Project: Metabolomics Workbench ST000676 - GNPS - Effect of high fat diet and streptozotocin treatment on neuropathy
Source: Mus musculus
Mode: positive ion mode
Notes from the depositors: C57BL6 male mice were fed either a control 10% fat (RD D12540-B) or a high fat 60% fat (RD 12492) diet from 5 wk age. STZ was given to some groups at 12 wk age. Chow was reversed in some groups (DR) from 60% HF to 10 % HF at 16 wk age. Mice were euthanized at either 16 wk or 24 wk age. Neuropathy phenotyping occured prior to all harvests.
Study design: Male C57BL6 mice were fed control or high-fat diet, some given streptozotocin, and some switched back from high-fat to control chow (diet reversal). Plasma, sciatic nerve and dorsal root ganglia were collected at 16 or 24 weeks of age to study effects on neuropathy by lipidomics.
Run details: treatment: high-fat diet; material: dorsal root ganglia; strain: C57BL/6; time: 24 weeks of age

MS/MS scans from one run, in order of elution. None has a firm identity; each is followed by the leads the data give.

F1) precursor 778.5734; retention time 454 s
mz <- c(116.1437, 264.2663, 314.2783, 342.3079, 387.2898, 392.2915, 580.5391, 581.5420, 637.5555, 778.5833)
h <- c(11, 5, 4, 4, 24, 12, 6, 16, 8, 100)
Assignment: Losses from the precursor: C2H8NO4P to 637.5555. Small ions: 116.1437 C7H18N+. No confident formula. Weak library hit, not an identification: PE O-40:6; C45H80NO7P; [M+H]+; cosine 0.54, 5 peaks.

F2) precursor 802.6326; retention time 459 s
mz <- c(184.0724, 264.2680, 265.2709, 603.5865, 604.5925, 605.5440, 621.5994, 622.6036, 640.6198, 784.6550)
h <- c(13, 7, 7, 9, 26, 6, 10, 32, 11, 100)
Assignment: Ion formula probably C45H89NO8P+. A better scan would help confirm this.

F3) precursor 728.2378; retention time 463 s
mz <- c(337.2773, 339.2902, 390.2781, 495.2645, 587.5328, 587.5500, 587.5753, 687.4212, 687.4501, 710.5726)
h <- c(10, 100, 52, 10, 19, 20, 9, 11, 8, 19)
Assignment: No confident formula. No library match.

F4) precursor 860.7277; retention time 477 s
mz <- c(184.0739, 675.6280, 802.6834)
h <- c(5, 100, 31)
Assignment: A weak lead: SM 44:1;O3, C49H99N2O7P, [M+H]+. What was isolated is the M+1 isotope of that ion.

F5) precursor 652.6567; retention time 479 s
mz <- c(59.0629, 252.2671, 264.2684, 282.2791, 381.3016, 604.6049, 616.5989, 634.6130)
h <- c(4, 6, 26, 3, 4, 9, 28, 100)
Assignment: Ion formula probably C42H86NO3+. The call may need more than this one scan. Much of the strong signal is not assigned to this ion.

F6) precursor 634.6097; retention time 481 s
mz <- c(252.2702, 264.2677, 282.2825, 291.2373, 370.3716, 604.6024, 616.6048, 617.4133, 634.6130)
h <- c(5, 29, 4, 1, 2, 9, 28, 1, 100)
ion <- c(NA, "C18H34N+", NA, NA, NA, "C40H78NO2+ (CH2O lost)", "C41H78NO2+ (H2O lost)", NA, "C41H80NO3+ precursor")
Assignment: A weak lead: Cer 41:2;O2, C41H79NO3, [M+H]+.

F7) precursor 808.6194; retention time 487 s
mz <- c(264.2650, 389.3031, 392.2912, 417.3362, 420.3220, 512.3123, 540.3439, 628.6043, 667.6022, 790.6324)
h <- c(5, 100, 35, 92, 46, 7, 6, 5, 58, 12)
ion <- c(NA, "C25H41O3+", "C20H43NO4P+", "C27H45O3+", "C22H47NO4P+", "C27H47NO6P+", "C29H51NO6P+", "C42H78NO2+", "C45H79O3+", NA)
Assignment: A weak lead: PE O-42:5, C47H86NO7P, [M+H]+.

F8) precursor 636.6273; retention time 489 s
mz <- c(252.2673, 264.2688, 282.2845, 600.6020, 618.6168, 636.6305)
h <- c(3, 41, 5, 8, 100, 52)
ion <- c(NA, "C18H34N+", NA, NA, "C41H80NO2+ (H2O lost)", "C41H82NO3+ precursor")
Assignment: A weak lead: Cer 41:1;O2, C41H81NO3, [M+H]+.

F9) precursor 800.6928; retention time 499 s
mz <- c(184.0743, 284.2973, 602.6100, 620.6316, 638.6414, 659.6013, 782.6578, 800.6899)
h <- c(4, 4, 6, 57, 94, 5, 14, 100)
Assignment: Losses from the precursor: C6H10O5 to 638.6414, C6H12O6 to 620.6316. No confident formula. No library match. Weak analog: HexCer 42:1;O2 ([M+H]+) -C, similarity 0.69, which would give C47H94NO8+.

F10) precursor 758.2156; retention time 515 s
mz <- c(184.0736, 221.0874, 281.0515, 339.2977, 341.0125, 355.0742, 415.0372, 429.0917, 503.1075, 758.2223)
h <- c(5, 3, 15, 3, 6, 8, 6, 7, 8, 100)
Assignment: Likely siloxane background ion.

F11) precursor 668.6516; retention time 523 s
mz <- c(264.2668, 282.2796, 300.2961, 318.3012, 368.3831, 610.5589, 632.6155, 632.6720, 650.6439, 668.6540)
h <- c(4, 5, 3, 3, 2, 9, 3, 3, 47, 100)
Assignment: Likely inorganic or metal-containing ion.

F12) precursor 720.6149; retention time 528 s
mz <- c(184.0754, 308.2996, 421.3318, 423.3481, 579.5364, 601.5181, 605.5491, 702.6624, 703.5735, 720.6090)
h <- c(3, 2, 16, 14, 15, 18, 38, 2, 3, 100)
ion <- c("C12H10NO+", NA, "C26H45O4+", "C26H47O4+", "C37H71O4+", "C39H69O4+", "C39H73O4+", NA, NA, "C44H82NO6+ precursor")
Assignment: Likely formula C44H78O6 ([M+NH4]+, ion C44H82NO6+).

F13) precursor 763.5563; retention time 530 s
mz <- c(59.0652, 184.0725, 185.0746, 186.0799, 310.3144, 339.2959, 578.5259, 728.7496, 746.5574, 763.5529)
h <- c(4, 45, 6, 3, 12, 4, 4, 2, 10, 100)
ion <- c(NA, "C5H15NO4P+", NA, NA, NA, NA, "C33H73NO4P+", NA, NA, "C40H80N2O9P+ precursor")
Assignment: Ion formula probably C40H80N2O9P+. A better scan would help confirm this.

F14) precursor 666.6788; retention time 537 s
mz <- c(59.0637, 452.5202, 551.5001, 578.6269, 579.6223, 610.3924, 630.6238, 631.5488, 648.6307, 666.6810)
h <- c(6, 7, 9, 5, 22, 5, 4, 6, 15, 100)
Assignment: Likely inorganic or metal-containing ion.

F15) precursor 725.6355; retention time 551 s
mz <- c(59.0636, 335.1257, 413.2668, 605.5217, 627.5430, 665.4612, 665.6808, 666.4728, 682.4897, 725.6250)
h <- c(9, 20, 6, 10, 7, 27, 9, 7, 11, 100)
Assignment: No confident formula. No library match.

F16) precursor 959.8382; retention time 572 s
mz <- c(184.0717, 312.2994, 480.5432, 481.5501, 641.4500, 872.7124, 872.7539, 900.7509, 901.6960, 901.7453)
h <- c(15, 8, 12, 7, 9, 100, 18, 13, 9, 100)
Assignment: Ion formula probably C59H111N2O7+. Another ion of the same compound would help confirm this.

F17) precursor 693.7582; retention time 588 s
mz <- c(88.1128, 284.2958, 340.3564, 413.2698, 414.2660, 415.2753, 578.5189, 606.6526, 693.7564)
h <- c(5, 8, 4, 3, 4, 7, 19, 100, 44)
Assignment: Likely inorganic or metal-containing ion. A better scan would help confirm this.

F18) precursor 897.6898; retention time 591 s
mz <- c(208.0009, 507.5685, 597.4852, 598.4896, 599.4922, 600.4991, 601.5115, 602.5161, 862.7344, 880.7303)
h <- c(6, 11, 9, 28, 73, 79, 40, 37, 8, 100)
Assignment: Ion formula probably C57H94NaO6+. Another ion of the same compound would help confirm this.

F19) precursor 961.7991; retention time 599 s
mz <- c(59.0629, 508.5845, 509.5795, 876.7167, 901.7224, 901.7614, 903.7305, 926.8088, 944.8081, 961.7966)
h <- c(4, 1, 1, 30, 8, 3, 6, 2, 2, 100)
ion <- c(NA, NA, NA, NA, "C59H97O6+ (C2H8N2 lost)", "C60H101O5+ (CH4N2O lost)", "C58H97NO6+•", NA, NA, "C61H105N2O6+ precursor")
Assignment: Ion formula probably C61H105N2O6+. Another ion of the same compound would help confirm this.

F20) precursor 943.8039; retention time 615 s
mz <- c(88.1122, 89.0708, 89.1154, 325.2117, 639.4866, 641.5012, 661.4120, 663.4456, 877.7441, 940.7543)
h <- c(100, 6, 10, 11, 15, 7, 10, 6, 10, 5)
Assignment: Small ions: 89.0708 C3H9N2O+, 88.1122 C5H14N+. No confident formula. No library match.

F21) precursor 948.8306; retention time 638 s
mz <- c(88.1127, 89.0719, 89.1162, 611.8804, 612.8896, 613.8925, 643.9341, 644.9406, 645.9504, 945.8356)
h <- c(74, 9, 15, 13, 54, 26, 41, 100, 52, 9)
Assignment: Small ions: 88.1127 C5H14N+. No confident formula. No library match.

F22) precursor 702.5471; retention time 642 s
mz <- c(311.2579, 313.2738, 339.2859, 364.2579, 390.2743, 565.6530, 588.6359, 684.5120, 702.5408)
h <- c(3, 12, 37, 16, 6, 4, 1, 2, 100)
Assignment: Ion formula probably C39H77NO7P+. A better scan would help confirm this.

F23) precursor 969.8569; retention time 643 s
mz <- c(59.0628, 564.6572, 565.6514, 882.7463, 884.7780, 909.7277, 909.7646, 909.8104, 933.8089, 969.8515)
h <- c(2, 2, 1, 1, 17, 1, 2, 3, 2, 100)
ion <- c(NA, NA, NA, NA, "C57H104O6+•", NA, NA, "C59H107NO5+•", "C61H107NO5+•", "C61H113N2O6+ precursor")
Assignment: Ion formula probably C61H113N2O6+. Another ion of the same compound would help confirm this.

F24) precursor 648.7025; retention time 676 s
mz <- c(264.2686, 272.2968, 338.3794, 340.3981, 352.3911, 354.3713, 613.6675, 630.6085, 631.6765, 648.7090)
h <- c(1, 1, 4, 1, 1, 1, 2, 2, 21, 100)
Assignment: Losses from the precursor: NH3 to 631.6765. Formula candidates: C44H90NO+ (score 0.86, explains 58%). If C44H90NO+: assigned ions: 631.6765 C44H87O+, 338.3794 C23H48N+, 264.2686 C18H34N+. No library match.

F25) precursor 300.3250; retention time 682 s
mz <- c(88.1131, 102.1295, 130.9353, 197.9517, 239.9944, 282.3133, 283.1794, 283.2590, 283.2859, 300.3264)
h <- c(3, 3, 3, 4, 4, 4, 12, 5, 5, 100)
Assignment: Losses from the precursor: H2O to 282.3133. No confident formula. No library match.

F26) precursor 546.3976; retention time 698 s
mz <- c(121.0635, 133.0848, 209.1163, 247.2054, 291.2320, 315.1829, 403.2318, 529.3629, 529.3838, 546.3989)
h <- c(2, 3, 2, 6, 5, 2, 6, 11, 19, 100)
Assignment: Ion formula probably C29H56NO8+. A better scan would help confirm this.

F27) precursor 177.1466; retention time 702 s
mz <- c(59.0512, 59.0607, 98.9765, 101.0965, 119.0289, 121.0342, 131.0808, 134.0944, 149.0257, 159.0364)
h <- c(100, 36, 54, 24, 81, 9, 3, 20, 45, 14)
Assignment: Small ions: 101.0965 C6H13O+. No confident formula. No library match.
